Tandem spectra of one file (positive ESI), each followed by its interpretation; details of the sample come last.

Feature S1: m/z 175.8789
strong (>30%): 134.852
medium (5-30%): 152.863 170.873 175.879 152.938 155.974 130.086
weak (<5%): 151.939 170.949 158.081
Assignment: Likely inorganic or metal-containing ion. Retention 1.4 min.

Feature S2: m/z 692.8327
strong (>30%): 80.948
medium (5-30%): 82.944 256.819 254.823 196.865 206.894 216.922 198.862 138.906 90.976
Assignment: Likely inorganic or metal-containing ion. Retention 1.2 min.

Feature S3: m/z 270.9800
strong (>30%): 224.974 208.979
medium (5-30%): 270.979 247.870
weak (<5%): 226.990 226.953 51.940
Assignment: Likely inorganic or metal-containing ion. Retention 1.5 min.

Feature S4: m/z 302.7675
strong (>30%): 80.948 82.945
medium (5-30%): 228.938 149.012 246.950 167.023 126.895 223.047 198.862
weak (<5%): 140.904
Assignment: Likely inorganic or metal-containing ion. Retention 1.3 min.

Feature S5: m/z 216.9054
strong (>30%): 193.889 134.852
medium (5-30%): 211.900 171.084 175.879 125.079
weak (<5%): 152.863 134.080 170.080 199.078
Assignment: Likely inorganic or metal-containing ion. Retention 1.4 min.

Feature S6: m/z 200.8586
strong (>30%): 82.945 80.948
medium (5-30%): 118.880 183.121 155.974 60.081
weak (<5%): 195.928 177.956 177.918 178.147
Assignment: Likely inorganic or metal-containing ion. Retention 1.3 min.

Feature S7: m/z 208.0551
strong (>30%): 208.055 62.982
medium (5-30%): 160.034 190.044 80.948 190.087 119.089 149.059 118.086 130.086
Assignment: Mass differences fit H2O to 190.044. Retention 1.2 min.

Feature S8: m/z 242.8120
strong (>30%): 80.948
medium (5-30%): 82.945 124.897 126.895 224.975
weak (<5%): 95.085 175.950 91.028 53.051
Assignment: Likely inorganic or metal-containing ion. Retention 1.3 min.

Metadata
Run type: blank
Method: laboratory 16
Data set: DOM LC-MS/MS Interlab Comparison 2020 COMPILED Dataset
